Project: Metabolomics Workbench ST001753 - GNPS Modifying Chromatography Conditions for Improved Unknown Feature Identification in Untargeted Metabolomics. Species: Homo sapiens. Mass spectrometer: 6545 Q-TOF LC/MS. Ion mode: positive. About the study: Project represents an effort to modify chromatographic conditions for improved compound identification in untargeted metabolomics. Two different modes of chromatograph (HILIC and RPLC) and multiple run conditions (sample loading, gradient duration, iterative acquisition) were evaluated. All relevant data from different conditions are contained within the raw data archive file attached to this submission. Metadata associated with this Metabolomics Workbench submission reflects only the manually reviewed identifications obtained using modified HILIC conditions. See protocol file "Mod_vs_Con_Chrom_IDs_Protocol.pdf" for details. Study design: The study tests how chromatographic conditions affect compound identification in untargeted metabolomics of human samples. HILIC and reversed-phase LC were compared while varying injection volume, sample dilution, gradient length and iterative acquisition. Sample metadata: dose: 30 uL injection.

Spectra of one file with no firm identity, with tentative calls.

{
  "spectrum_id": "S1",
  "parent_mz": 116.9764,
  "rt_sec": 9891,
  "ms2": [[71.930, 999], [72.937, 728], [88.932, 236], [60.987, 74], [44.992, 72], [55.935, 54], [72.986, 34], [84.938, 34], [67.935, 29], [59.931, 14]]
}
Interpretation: Likely inorganic or metal-containing ion.

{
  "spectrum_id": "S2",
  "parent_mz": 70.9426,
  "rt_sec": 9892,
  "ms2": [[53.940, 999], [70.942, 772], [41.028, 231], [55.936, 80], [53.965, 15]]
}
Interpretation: Likely inorganic or metal-containing ion. A better scan would help confirm this.

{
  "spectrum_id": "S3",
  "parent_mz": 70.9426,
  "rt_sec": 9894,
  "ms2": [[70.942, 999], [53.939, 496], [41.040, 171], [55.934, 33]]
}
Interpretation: Likely inorganic or metal-containing ion.

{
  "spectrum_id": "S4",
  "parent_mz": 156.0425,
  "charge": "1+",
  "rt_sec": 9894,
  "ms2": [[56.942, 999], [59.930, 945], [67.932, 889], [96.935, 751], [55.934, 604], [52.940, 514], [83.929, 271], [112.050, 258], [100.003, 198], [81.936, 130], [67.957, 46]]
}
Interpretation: Formula: undetermined. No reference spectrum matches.

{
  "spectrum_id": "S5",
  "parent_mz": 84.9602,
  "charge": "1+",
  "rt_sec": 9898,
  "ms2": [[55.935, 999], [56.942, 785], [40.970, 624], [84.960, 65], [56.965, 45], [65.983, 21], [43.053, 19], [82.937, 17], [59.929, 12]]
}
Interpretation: Likely inorganic or metal-containing ion.

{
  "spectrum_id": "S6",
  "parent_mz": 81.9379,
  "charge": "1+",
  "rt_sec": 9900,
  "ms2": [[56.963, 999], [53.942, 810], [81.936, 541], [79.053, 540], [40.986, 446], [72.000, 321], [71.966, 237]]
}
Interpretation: Likely inorganic or metal-containing ion.

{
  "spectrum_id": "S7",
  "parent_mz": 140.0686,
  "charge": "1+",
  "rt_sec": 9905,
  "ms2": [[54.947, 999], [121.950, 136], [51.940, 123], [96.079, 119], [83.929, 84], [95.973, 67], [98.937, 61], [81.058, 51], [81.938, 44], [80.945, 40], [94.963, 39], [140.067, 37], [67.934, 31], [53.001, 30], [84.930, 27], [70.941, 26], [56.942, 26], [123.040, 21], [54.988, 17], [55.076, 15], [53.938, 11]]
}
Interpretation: Ion formula probably C5H11NNaO2+. The call may need more than this one scan. Much of the strong signal is not assigned to this ion.

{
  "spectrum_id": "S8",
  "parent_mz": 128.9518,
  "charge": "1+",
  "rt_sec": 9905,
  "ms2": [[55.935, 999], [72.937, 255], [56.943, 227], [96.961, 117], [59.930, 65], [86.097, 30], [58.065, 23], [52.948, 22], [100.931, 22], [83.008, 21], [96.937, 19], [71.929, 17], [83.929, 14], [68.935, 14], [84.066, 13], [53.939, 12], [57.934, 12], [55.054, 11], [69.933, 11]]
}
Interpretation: Likely inorganic or metal-containing ion.

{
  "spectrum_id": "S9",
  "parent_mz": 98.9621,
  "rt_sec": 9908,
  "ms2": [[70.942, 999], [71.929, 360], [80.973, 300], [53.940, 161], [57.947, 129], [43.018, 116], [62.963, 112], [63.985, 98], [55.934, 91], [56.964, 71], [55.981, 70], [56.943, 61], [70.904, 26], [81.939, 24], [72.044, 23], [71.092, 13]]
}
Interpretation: Likely inorganic or metal-containing ion.

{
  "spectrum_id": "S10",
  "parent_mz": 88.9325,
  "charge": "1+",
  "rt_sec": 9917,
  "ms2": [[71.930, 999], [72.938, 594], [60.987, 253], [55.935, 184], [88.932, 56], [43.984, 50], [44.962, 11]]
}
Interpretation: Likely inorganic or metal-containing ion.

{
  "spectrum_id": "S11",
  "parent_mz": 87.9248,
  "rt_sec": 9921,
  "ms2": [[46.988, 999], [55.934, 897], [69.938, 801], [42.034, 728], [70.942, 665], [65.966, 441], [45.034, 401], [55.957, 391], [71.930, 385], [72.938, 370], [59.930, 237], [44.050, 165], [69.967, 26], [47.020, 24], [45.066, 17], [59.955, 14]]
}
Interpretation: Likely inorganic or metal-containing ion.

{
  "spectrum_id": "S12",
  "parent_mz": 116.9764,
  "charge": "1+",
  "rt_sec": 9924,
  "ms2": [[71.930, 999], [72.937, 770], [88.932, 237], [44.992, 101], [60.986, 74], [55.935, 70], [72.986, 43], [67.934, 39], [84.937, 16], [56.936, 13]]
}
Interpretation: Likely inorganic or metal-containing ion.

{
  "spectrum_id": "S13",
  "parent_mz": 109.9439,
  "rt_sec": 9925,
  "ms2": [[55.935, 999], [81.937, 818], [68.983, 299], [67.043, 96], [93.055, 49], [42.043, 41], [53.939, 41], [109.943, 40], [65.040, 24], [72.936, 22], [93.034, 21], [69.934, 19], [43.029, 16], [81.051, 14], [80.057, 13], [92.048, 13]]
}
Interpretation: Likely inorganic or metal-containing ion.

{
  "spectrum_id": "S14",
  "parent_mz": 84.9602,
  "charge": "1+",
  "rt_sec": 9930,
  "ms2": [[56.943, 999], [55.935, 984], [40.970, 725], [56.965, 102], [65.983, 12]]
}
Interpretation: Likely inorganic or metal-containing ion.

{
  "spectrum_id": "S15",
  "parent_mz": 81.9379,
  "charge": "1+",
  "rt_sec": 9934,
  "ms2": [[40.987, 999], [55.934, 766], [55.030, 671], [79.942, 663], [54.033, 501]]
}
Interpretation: Likely inorganic or metal-containing ion.

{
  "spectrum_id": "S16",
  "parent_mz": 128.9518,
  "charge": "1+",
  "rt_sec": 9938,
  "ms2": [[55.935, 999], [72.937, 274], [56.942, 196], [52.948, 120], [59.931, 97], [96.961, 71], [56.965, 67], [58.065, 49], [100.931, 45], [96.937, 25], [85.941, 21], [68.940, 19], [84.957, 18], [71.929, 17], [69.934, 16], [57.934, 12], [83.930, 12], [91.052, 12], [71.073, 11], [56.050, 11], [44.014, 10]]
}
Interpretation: Likely inorganic or metal-containing ion.

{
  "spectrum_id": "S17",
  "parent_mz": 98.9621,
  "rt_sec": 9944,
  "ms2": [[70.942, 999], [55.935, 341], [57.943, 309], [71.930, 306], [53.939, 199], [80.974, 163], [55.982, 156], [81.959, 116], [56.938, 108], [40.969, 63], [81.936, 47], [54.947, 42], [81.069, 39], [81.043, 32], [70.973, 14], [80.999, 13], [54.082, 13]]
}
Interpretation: Likely inorganic or metal-containing ion.

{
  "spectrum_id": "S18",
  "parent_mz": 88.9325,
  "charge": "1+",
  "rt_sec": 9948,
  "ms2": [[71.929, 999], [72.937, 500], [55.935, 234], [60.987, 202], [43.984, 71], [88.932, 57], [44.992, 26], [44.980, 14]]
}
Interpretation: Likely inorganic or metal-containing ion.

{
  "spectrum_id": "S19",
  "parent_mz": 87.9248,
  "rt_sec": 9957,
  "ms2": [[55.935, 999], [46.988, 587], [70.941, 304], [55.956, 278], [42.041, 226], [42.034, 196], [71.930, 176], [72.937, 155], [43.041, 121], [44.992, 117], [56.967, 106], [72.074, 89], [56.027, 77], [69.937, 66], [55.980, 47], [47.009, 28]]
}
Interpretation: Likely inorganic or metal-containing ion.

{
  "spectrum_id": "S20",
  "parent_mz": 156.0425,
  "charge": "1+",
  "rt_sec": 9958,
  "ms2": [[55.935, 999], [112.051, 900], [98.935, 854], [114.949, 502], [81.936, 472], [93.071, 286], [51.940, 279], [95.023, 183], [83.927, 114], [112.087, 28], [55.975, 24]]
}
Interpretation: Ion formula probably C3H11NO4P+. Much of the strong signal is not assigned to this ion.

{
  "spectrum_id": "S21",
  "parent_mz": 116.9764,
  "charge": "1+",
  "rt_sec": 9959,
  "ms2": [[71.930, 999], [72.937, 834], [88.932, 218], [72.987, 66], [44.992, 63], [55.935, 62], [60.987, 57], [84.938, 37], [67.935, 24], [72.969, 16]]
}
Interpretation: Likely inorganic or metal-containing ion.

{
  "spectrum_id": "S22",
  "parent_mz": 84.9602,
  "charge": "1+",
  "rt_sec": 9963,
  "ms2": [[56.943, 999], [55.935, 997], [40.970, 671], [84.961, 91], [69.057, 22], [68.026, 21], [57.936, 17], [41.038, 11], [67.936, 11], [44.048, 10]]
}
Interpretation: Likely inorganic or metal-containing ion.
